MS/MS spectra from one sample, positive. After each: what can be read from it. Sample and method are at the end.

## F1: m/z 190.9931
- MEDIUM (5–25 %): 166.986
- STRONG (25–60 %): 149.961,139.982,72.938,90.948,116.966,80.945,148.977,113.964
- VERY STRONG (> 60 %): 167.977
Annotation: Likely inorganic or metal-containing ion. Elutes at 7.3 min.

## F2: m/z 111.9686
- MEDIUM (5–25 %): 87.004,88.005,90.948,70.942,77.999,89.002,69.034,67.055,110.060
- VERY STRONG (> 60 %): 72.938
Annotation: Unassigned. Elutes at 7.3 min.

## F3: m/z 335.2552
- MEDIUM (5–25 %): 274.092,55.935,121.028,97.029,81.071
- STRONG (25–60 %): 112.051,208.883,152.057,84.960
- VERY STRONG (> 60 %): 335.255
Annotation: The ion is C19H36NaO3+. Another ion of the same compound would help confirm this. Elutes at 7.3 min.

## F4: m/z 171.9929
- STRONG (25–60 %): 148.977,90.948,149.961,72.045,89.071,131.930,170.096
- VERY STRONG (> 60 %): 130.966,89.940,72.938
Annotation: Likely inorganic or metal-containing ion. Elutes at 7.3 min.

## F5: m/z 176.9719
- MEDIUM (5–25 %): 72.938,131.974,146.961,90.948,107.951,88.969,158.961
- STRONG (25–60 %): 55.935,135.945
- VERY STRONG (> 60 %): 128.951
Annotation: Likely inorganic or metal-containing ion. Elutes at 7.3 min.

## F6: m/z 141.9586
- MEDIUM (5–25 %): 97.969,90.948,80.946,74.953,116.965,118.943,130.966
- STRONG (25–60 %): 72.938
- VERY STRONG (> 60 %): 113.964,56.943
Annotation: Likely inorganic or metal-containing ion. Elutes at 7.3 min.

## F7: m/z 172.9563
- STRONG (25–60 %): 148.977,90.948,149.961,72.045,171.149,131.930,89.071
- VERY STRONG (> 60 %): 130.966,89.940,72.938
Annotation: Likely inorganic or metal-containing ion. Elutes at 7.3 min.

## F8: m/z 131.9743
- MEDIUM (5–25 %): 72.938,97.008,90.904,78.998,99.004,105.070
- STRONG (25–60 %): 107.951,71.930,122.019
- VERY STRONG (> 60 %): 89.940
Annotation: Likely inorganic or metal-containing ion. This scan alone may not settle the call. Elutes at 7.3 min.

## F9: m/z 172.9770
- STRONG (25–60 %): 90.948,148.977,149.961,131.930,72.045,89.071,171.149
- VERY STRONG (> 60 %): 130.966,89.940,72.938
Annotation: Likely inorganic or metal-containing ion. Elutes at 7.3 min.

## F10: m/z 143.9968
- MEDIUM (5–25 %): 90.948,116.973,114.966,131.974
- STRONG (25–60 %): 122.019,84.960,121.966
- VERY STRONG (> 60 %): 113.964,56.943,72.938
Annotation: Likely inorganic or metal-containing ion. Elutes at 7.3 min.

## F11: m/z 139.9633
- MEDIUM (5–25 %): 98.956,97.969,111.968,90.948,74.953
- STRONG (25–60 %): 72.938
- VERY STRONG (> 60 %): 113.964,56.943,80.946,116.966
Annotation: Likely inorganic or metal-containing ion. Elutes at 7.3 min.

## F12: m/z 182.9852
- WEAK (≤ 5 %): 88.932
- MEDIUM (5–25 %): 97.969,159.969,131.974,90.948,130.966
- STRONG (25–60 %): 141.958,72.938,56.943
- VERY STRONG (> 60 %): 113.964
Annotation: Likely inorganic or metal-containing ion. Elutes at 7.3 min.

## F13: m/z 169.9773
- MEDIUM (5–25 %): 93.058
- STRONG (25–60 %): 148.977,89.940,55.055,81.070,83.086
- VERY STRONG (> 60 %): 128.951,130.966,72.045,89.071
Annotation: Likely inorganic or metal-containing ion. Elutes at 7.3 min.

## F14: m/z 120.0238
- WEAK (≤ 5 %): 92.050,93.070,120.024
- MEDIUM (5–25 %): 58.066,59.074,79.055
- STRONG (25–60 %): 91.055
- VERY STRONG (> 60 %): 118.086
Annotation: No confident match or formula. Elutes at 7.3 min.

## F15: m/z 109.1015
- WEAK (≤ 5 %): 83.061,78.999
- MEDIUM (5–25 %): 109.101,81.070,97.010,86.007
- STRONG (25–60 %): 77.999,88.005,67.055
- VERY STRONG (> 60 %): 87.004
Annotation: Ion formula probably C8H13+. May be an in-source fragment. Some main peaks are unassigned, so the spectrum may be mixed. Elutes at 7.3 min.

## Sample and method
Instrument: Q Exactive
Method: C8 column, positive mode, Q Exactive
Run type: blank
Data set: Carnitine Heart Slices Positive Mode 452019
